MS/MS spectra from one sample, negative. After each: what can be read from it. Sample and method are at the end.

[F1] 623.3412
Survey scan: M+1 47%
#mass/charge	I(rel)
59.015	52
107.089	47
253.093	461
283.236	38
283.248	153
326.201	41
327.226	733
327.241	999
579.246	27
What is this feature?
Ion formula probably C33H51O11-. Another ion of the same compound would help confirm this. Much of the strong signal is not assigned to this ion. Eluted at 1.3 min. CE 30.

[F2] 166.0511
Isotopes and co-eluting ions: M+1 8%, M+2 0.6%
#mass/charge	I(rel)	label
40.020	365	C2H2N- (C6H6O3 lost)
40.024	365
80.912	346
92.028	184
108.020	999
110.025	605	C5H4NO2- (C3H4O lost)
What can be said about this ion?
Ion formula probably C8H8NO3-. Confidence 0.68. Eluted at 1.2 min. CE 30.

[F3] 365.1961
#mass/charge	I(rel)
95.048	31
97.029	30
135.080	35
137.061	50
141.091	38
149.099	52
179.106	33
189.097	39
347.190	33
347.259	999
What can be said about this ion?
Ion formula probably C20H29O6-. Another ion of the same compound would help confirm this. Much of the strong signal is not assigned to this ion. The spectrum may be mixed. Eluted at 1.2 min. CE 30.

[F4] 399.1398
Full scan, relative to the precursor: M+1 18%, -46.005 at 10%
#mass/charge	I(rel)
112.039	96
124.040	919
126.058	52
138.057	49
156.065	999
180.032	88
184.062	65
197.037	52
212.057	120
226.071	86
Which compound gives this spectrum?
Reads as magnesium adduct ion (MgC16H25NO9-). Confidence 0.58. Eluted at 1.3 min. CE 30.

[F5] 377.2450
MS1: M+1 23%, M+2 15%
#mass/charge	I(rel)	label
78.959	118	O3P-
126.056	13
134.986	6	C3H4O4P-
143.035	5
188.003	15
377.246	999	precursor
Which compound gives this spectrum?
Ion C19H38O5P-, likely [M-H]- of C19H39O5P; structure open. This scan alone may not settle the call. Confidence 0.91. Eluted at 1.2 min. CE 30.
Possible structures for C19H39O5P [M-H]- (probability): 0.11 CCCCCCCCCCCCCCCCOCC1COP(=O)(O)O1; 0.89 none of these

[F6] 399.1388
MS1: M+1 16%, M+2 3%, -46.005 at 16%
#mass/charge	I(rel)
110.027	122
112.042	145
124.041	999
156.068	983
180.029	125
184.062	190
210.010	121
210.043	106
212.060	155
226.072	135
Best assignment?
Reads as magnesium adduct ion (MgC16H25NO9-). Confidence 0.58. Eluted at 1.2 min. CE 30.

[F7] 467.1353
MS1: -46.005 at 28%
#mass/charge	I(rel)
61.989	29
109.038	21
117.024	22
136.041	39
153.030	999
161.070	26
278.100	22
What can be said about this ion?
Candidate ion formulas, none certain: C17H27N2O11S- (100% of fragment height). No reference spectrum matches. Eluted at 1.3 min. CE 30.

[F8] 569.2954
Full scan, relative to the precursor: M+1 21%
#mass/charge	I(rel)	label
59.011	51
121.101	49	C9H13-
161.049	141
175.147	111
208.057	48
229.198	177	C17H25-
229.210	34
240.049	52
253.094	999	C9H17O8-
273.183	762	C18H25O2-
What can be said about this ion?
A weak lead: MGMG 18:5, C27H42O9, [M+CH3COO]-. Confidence 0.57. Eluted at 1.2 min. CE 30.

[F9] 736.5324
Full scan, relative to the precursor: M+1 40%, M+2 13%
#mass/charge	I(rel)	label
89.024	59	C3H5O3-
101.025	20	C4H5O3-
119.034	60	C4H7O4-
179.054	46
297.237	24
303.234	88	C20H31O2-
556.452	33
556.480	144
574.478	28	C36H64NO4- (C6H10O5 lost)
736.535	999	precursor
Best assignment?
Likely the lipid HexCer 36:4;O3 (C42H75NO9, [M-H]-). Confidence 0.78. Eluted at 1.3 min. CE 30.

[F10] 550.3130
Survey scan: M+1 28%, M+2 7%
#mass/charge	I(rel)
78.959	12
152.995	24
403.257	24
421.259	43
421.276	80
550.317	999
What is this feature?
Ion formula probably C26H49NO9P-. Eluted at 1.2 min. CE 30.

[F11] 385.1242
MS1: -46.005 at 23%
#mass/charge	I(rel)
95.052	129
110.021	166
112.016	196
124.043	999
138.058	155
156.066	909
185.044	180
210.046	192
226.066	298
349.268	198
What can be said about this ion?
No formula scored well. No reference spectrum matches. Eluted at 1.2 min. CE 30.

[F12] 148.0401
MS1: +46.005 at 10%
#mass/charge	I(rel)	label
41.005	21
41.998	195	CNO- (C7H6O lost)
66.001	27
67.019	999	C4H3O- (C4H3NO lost)
70.030	56
Annotation?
Ion formula probably C8H6NO2-. Confidence 0.57. Eluted at 1.1 min. CE 30.

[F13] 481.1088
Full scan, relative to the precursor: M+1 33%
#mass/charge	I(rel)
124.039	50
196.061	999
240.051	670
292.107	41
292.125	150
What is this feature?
The ion at 240.051 would be the monomer if this is a proton-bound dimer. No formula scored well. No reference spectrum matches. Eluted at 1.2 min. CE 30.

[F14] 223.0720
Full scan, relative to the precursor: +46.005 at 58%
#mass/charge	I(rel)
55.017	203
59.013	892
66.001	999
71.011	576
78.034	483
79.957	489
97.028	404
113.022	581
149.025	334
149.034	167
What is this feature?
Small ions: 59.013 C2H3O2-, 55.017 C3H3O-. No formula scored well. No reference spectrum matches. Eluted at 1.2 min. CE 30.

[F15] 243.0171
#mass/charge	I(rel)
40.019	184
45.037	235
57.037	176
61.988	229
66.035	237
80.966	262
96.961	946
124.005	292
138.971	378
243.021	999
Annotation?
Precursor loses C6H10O4 to 96.961. Small ions: 66.035 C4H4N-, 40.019 C2H2N-. No formula scored well. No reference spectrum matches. The spectrum may be mixed. Eluted at 1.2 min. CE 30.

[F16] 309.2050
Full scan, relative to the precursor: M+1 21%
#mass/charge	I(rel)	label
96.958	64
119.980	356
161.094	330
175.050	172
291.194	999	C18H27O3- (H2O lost)
What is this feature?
Ion formula probably C18H29O4-. Confidence 0.52. Eluted at 1.2 min. CE 30.

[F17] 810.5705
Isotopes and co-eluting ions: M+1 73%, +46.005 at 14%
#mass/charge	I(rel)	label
750.554	999	C43H76NO9- (C2H4O2 lost)
810.564	28	precursor
Identity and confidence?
Ion C45H80NO11-, likely [M+CH3COO]- of C43H77NO9; structure open. Confidence 0.79. Eluted at 1.3 min. CE 30.

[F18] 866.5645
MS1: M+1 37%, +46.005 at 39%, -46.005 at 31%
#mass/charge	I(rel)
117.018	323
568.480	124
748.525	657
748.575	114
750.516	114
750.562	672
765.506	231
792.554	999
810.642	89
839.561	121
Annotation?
No formula scored well. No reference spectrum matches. Eluted at 1.3 min. CE 30.

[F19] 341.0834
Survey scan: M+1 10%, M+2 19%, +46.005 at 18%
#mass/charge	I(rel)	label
122.959	64	C2H3O2S2-
127.042	39
130.025	53
139.987	82
146.080	202	C6H12NO3- (C5H9NO3S2 lost)
170.044	75	C7H8NO4- (C4H13NO2S2 lost)
199.135	65
211.023	84
239.016	223	C6H11N2O4S2- (C5H10O2 lost)
341.085	999	precursor
Best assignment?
Ion C11H21N2O6S2-, likely [M-H]- of C11H22N2O6S2; structure open. Class: Carboxylic acids and derivatives. This scan alone may not settle the call. Confidence 0.92. Eluted at 1.3 min. CE 30.
Possible structures for C11H22N2O6S2 [M-H]- (probability): 0.11 CC(C)(CO)C(O)C(=O)NCCC(=O)NCCS(=O)(=O)S (in silico); 0.89 none of these

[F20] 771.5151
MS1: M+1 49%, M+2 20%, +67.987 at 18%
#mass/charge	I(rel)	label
253.216	29	C16H29O2-
307.265	52	C20H35O2-
443.250	8
517.283	9
522.287	22
535.302	253	C26H48O9P-
730.538	7
769.057	19
771.521	999	precursor
Annotation?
Ion C42H76O10P-, likely [M-H]- of C42H77O10P; structure open. Class: Glycerophospholipids. This scan alone may not settle the call. Confidence 0.82. Eluted at 1.2 min. CE 30.

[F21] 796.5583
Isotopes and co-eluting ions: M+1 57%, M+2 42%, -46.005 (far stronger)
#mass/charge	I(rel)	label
59.016	25
556.471	114	C36H62NO3-
736.211	51
736.516	282
736.539	999	C42H74NO9- (C2H4O2 lost)
737.565	51
750.559	165
755.582	44
779.477	45
796.570	42
Annotation?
Ion formula probably C44H78NO11-. Another ion of the same compound would help confirm this. Confidence 0.73. Eluted at 1.3 min. CE 30.

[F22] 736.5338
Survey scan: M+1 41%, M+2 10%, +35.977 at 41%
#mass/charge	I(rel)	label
71.013	30	C3H3O2-
89.026	63
119.036	57	C4H7O4-
179.053	32
179.060	29
303.231	58	C20H31O2-
556.441	34	C35H58NO4- (C7H16O5 lost)
556.459	202	C32H62NO6- (C10H12O3 lost)
556.484	157	C40H62N- (C2H12O9 lost)
736.539	999	precursor
What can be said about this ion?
A weak lead: HexCer 36:4;O3, C42H75NO9, [M-H]-. Confidence 0.56. Eluted at 1.3 min. CE 30.

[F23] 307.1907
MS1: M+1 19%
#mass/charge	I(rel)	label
43.019	134	C2H3O-
45.036	999	C2H5O-
46.038	170
89.025	375	C3H5O3-
90.029	155
113.059	96	C6H9O2- (C12H18O2 lost)
117.020	129	C4H5O4- (C14H22 lost)
118.026	136
129.055	131	C6H9O3- (C12H18O lost)
143.070	88	C7H11O3- (C11H16O lost)
What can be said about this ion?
Ion formula probably C18H27O4-. Confidence 0.53. Eluted at 1.4 min. CE 30.

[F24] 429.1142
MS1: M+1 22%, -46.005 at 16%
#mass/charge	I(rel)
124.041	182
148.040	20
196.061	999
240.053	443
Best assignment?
Candidate ion formulas, none certain: C17H21N2O11- (100% of fragment height). Assuming C17H21N2O11-: peaks explained: 240.053 C10H10NO6-, 196.061 C9H10NO4-, 124.041 C6H6NO2-. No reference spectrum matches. Eluted at 1.2 min. CE 30.

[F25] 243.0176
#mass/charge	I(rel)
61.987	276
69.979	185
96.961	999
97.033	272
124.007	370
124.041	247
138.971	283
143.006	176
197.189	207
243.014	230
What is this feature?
Ion formula probably C6H11O8S-. Another ion of the same compound would help confirm this. The spectrum may be mixed. Eluted at 1.2 min. CE 30.

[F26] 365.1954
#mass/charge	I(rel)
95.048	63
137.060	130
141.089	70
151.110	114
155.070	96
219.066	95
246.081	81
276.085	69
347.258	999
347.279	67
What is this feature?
Ion formula probably C20H29O6-. Another ion of the same compound would help confirm this. Much of the strong signal is not assigned to this ion. The spectrum may be mixed. Eluted at 1.3 min. CE 30.

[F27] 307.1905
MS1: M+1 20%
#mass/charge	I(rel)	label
43.020	210	C2H3O-
45.035	999	C2H5O-
46.040	165
59.013	104	C2H3O2-
83.049	90	C5H7O-
89.024	662	C3H5O3-
90.028	252
117.018	242	C4H5O4- (C14H22 lost)
118.023	142
129.053	101
Annotation?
Ion formula probably C18H27O4-. Confidence 0.53. Eluted at 1.3 min. CE 30.

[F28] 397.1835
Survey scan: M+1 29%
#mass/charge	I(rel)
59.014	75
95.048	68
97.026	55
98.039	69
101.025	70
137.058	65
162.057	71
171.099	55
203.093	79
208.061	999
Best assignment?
Ion formula probably C20H29O8-. This scan alone may not settle the call. Much of the strong signal is not assigned to this ion. Eluted at 1.3 min. CE 30.

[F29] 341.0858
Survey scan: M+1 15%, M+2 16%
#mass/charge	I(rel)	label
45.034	166	C2H5O-
90.031	208
108.004	285
115.045	294
122.957	304	C2H3O2S2-
146.084	398
169.053	357	C5H13O4S- (C6H8N2O2S lost)
170.047	215	C7H8NO4- (C4H13NO2S2 lost)
196.063	999
341.084	963	precursor
Best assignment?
Ion C11H21N2O6S2-, likely [M-H]- of C11H22N2O6S2; structure open. Class: Carboxylic acids and derivatives. This scan alone may not settle the call. Confidence 0.92. Eluted at 1.2 min. CE 30.
Possible structures for C11H22N2O6S2 [M-H]- (probability): 0.11 CC(C)(CO)C(O)C(=O)NCCC(=O)NCCS(=O)(=O)S (in silico); 0.89 none of these

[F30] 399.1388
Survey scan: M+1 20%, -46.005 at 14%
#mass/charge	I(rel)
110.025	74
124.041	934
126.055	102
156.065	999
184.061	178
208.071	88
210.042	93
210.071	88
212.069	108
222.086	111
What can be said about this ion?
Reads as magnesium adduct ion (MgC16H25NO9-). Confidence 0.58. Eluted at 1.3 min. CE 30.

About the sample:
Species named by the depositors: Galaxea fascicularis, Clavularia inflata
Mass spectrometer: ABI Sciex 6600 TripleTOF
Preparation in this study: Frozen holobiont ground, extracted with methanol/acetonitrile/water (2:2:1), dried, reconstituted in acetonitrile/water; HILIC (BEH Amide) LC-MS/MS on TripleTOF 6600, IDA, positive and negative modes.
Material: whole coral holobiont
Time: 72 h
Method: HILIC, negative mode
Treatment: control (27 °C)
Title: Lineage-Specific Thermal Tolerance Mechanisms in Stony and Soft Corals: Insights from Photophysiology and Metabolomics
